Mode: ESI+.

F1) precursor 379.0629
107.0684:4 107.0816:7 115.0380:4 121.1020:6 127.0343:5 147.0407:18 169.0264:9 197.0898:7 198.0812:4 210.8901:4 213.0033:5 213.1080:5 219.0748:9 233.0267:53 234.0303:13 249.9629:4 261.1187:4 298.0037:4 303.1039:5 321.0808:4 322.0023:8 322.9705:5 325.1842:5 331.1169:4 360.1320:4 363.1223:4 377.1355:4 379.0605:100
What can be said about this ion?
[M+Na]+ of C15H16O10; a weak lead is Coumaroyl + C6H9O8, O=C(C=Cc1ccc(O)cc1)OC(C(=O)O)C(O)C(O)C(O)C(=O)O or something close to it. This scan alone may not settle the call. Estimated probability 0.52. RT = 1.6 min.
Structure candidates for C15H16O10 [M+Na]+, most likely first: Coumaroyl + C6H9O8, O=C(C=Cc1ccc(O)cc1)OC(C(=O)O)C(O)C(O)C(O)C(=O)O: 0.25; other: 0.75
Fragment ions: 379.0605 C15H16NaO10+ precursor; 213.0033 C8H5O7+ (loss of C7H11NaO3); 169.0264 C9H6NaO2+; 147.0407 C7H8NaO2+; 121.1020 C9H13+; 115.0380 C5H7O3+

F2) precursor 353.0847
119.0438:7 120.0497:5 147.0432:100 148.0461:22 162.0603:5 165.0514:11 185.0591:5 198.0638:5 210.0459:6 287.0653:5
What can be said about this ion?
Tentative composition C16H17O9+. This scan alone may not settle the call. Estimated probability 0.77. RT = 2.8 min.
Fragment ions: 185.0591 C12H9O2+ (loss of C4H8O7); 147.0432 C9H7O2+

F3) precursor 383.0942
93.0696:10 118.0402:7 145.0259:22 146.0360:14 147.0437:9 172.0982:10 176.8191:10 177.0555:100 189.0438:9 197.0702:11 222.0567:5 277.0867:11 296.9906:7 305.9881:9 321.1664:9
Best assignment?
Likely formula C17H18O10 ([M+H]+, ion C17H19O10+). This ion alone may not settle the call. Estimated probability 0.74. RT = 3.1 min.
Fragment ions: 177.0555 C10H9O3+; 147.0437 C9H7O2+; 93.0696 C7H9+

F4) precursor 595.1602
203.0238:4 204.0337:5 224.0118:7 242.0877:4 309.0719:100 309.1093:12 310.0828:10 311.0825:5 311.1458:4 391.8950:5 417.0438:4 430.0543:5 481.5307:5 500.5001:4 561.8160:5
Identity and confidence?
The ion is C32H28NaO10+. This scan alone may not settle the call. Estimated probability 0.95. RT = 4.7 min.
Fragment ions: 309.0719 C16H14NaO5+

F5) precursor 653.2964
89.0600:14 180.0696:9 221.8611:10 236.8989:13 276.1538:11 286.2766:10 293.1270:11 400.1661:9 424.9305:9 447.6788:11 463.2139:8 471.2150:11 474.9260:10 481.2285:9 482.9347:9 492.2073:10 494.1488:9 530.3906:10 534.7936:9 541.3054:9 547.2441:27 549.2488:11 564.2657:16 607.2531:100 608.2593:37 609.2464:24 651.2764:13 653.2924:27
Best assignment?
Tentative composition C37H41N4O7+. Estimated probability 0.82. RT = 9.5 min.
Fragment ions: 653.2924 C37H41N4O7+ precursor; 607.2531 C35H35N4O6+ (loss of C2H6O); 564.2657 C31H38N3O7+ (loss of C6H3N); 549.2488 C33H33N4O4+ (loss of C4H8O3); 541.3054 C34H41N2O4+ (loss of C3N2O3); 293.1270 C18H17N2O2+; 276.1538 C11H22N3O5+

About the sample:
Organism or sample type: Citrus medica
Acquired on: maXis 4G
Study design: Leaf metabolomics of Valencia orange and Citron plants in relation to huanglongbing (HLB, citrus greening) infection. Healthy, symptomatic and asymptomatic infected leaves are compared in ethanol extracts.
Extract: ethanol
Material: leaf
Strain: Citron
Data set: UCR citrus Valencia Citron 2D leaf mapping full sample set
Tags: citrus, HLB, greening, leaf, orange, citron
